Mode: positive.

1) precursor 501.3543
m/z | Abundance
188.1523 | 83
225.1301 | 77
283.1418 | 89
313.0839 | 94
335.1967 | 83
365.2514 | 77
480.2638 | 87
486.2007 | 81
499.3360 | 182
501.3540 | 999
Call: Tentative composition C31H49O5+. This scan alone may not settle the call. It comes off at 8.9 min.

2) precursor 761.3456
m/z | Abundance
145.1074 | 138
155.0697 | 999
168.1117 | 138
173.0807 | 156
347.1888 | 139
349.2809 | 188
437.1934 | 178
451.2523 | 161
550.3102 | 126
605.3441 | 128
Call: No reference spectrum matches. No formula scored well. It comes off at 8.9 min.

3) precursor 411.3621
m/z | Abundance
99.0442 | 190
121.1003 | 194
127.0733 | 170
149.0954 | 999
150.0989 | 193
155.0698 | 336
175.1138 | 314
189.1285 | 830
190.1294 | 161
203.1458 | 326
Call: Tentative composition C29H47O+. This scan alone may not settle the call. Much of the strong signal is not assigned to this ion. It comes off at 9.1 min.

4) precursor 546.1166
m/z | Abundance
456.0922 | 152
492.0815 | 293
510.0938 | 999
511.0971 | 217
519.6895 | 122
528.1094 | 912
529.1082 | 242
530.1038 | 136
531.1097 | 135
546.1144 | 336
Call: Tentative composition C27H20N3O10+. This spectrum alone may not be enough to confirm it. It comes off at 9.2 min.
Assigned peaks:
  m/z 546.1144 C27H20N3O10+ precursor
  m/z 510.0938 C27H16N3O8+ loss of 2 H2O
  m/z 492.0815 C27H14N3O7+ loss of 3 H2O

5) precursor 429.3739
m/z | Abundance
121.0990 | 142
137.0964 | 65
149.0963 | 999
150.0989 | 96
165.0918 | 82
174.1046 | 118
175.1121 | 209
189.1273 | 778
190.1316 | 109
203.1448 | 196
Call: Tentative composition C29H49O2+. This scan alone may not settle the call. It comes off at 9.2 min.
Assigned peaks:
  m/z 189.1273 C13H17O+
  m/z 175.1121 C12H15O+
  m/z 165.0918 C10H13O2+
  m/z 149.0963 C10H13O+
  m/z 137.0964 C9H13O+

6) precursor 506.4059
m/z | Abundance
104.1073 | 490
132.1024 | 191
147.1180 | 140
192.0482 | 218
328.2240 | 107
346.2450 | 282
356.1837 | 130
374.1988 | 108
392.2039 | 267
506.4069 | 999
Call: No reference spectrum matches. No formula scored well. By mass alone: 132.1024 C6H14NO2+, 104.1073 C5H14NO+. Often a marker: 104.1073 (choline); isomers are possible. It comes off at 9.2 min.

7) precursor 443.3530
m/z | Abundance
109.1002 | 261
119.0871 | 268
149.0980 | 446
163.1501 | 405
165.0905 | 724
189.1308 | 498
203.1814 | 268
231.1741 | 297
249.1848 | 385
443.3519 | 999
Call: Tentative composition C29H47O3+. This scan alone may not settle the call. It comes off at 9.3 min.

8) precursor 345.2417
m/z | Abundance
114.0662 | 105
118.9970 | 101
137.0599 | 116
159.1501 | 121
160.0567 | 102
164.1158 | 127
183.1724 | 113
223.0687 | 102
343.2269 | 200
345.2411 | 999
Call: Tentative composition C20H34NaO3+. This ion alone may not settle the call. It comes off at 9.3 min.

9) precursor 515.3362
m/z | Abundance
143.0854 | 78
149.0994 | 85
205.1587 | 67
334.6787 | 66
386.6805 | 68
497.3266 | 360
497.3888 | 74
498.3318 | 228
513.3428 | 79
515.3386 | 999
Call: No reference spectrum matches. No formula scored well. Mass differences fit H2O to 497.3266. By mass alone: 143.0854 C11H11+. It comes off at 9.4 min.

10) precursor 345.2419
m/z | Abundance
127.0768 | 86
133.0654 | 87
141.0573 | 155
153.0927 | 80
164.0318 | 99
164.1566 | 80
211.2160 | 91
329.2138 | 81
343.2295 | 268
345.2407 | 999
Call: Tentative composition C20H34NaO3+. This ion alone may not settle the call. It comes off at 9.4 min.

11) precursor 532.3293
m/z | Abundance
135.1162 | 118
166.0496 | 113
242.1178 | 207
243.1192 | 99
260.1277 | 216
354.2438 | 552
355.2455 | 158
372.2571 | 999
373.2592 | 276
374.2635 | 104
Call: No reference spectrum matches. No formula scored well. By mass alone: 135.1162 C10H15+. It comes off at 9.6 min.

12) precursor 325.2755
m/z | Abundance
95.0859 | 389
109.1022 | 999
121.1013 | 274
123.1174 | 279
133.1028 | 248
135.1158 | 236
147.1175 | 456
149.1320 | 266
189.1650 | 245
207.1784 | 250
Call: Tentative composition C20H37O3+. This scan alone may not settle the call. It comes off at 9.7 min.
Assigned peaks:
  m/z 149.1320 C11H17+ loss of C9H20O3
  m/z 147.1175 C11H15+ loss of C9H22O3
  m/z 135.1158 C10H15+ loss of C10H22O3
  m/z 123.1174 C9H15+
  m/z 121.1013 C9H13+
  m/z 109.1022 C8H13+
  m/z 95.0859 C7H11+

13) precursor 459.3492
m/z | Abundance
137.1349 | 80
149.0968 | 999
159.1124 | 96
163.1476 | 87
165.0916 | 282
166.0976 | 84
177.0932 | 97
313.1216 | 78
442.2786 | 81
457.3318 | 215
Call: Tentative composition C29H47O4+. This scan alone may not settle the call. It comes off at 9.7 min.
Assigned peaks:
  m/z 165.0916 C10H13O2+
  m/z 163.1476 C12H19+
  m/z 149.0968 C10H13O+

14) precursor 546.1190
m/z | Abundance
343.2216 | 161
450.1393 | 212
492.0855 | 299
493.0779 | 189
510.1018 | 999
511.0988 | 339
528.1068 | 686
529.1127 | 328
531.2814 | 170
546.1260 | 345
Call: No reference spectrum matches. Candidate ion formulas, none certain: C23H28BrF3N3O4+ (76% of fragment height). Mass differences fit H2O to 528.1068, 3 H2O to 492.0855. It comes off at 9.8 min.

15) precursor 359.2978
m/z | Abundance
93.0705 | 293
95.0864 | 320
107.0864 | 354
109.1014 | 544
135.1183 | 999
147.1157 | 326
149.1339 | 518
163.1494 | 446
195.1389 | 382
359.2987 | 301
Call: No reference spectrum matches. No formula scored well. By mass alone: 109.1014 C8H13+, 107.0864 C8H11+, 95.0864 C7H11+, 93.0705 C7H9+. It comes off at 9.8 min.

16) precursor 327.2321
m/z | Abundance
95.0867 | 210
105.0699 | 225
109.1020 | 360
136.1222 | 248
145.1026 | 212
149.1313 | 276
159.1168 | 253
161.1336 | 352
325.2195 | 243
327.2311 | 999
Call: Tentative composition C22H31O2+. It comes off at 9.8 min.

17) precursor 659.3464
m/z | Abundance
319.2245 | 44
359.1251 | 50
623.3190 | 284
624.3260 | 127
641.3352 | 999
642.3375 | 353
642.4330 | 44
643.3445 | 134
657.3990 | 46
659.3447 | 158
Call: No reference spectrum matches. Candidate ion formulas, none certain: C40H48N2NaO5+ (93% of fragment height). The first would be C40H48N2O5 as [M+Na]+. Mass differences fit H2O to 641.3352. It comes off at 10.2 min.

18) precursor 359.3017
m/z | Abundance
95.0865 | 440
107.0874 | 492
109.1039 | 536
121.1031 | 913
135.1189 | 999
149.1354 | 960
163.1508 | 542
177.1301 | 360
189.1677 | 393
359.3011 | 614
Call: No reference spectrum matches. No formula scored well. By mass alone: 95.0865 C7H11+. It comes off at 10.2 min.

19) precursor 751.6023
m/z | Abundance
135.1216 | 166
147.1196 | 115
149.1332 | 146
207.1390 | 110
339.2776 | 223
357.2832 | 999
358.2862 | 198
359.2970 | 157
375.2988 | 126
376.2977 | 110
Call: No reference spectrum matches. No formula scored well. By mass alone: 149.1332 C11H17+. It comes off at 10.3 min.

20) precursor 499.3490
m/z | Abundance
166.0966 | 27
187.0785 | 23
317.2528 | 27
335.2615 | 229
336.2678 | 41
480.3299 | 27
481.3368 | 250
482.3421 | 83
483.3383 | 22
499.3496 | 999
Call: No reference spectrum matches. No formula scored well. Mass differences fit H2O to 481.3368. It comes off at 10.3 min.

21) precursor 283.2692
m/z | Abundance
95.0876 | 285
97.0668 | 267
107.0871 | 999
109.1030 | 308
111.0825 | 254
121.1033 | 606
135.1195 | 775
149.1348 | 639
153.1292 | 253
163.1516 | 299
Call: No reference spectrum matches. No formula scored well. It comes off at 10.3 min.

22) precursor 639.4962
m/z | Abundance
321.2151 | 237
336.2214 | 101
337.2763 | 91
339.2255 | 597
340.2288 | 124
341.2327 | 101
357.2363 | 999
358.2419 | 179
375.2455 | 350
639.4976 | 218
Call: Tentative composition C36H67N2O7+. This spectrum alone may not be enough to confirm it. It comes off at 10.4 min.
Ranked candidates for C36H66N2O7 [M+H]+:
  0.16 CC(C)CCCCCCCC=CCCC(=O)OC(CCCCCCCCCCC(C)C)CC(=O)NCC(=O)NC(CO)C(=O)O
  0.06 CCCCCC=CCCCCCCCC(=O)OC(CCCCCCCC)CCCCCCC(=O)NCC(=O)NC(CO)C(=O)O
  0.78 something else
Assigned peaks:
  m/z 639.4976 C36H67N2O7+ precursor
  m/z 375.2455 C18H35N2O6+
  m/z 357.2363 C18H33N2O5+
  m/z 341.2327 C19H33O5+
  m/z 339.2255 C18H31N2O4+
  m/z 321.2151 C18H29N2O3+

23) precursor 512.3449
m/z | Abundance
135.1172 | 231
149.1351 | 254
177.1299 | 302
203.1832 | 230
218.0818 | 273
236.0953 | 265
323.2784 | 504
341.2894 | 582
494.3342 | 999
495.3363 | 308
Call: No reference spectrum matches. No formula scored well. Mass differences fit H2O to 494.3342. By mass alone: 135.1172 C10H15+. It comes off at 10.4 min.

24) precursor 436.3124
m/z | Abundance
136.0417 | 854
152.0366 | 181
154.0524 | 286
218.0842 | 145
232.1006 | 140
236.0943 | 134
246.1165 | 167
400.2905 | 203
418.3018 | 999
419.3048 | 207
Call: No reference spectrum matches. No formula scored well. Mass differences fit H2O to 418.3018, 2 H2O to 400.2905. It comes off at 10.4 min.

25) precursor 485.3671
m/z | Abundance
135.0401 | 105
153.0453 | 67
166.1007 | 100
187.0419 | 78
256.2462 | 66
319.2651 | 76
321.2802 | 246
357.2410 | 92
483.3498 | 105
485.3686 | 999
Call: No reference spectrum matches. No formula scored well. It comes off at 10.5 min.

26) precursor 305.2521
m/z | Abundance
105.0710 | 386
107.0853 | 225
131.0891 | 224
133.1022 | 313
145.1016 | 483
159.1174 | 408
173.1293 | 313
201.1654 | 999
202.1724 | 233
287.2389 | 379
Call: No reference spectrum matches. No formula scored well. It comes off at 10.5 min.

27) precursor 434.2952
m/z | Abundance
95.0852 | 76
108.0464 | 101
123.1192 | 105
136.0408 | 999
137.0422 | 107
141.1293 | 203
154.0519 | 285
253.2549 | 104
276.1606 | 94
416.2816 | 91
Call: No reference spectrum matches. No formula scored well. By mass alone: 95.0852 C7H11+. It comes off at 10.7 min.

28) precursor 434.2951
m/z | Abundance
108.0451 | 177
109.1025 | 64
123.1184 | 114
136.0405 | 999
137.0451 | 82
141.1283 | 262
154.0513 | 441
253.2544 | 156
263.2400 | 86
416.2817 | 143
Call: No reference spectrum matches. No formula scored well. By mass alone: 141.1283 C9H17O+, 108.0451 C6H6NO+. It comes off at 10.7 min.

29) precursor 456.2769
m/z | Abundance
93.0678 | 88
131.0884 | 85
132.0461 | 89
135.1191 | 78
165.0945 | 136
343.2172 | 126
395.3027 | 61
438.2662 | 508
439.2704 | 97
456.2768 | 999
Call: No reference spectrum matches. Candidate ion formulas, none certain: C24H42NO5S+ (78% of fragment height). The first would be C24H41NO5S as [M+H]+. Assuming C24H42NO5S+: fragments: 438.2662 C24H40NO4S+, 165.0945 C7H17O2S+, 132.0461 C5H10NOS+, 131.0884 C7H15S+. Mass differences fit H2O to 438.2662. It comes off at 10.8 min.

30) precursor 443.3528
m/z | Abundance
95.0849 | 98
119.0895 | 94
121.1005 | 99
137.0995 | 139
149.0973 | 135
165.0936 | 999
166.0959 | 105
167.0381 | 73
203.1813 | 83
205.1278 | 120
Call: Tentative composition C29H47O3+. This scan alone may not settle the call. Much of the strong signal is not assigned to this ion. It comes off at 10.9 min.

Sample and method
Sample origin: Homo sapiens
Mass spectrometer: maXis
Study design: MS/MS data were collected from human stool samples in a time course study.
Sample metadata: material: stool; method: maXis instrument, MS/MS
Title: Human Stool Study from Human Stool
Accession: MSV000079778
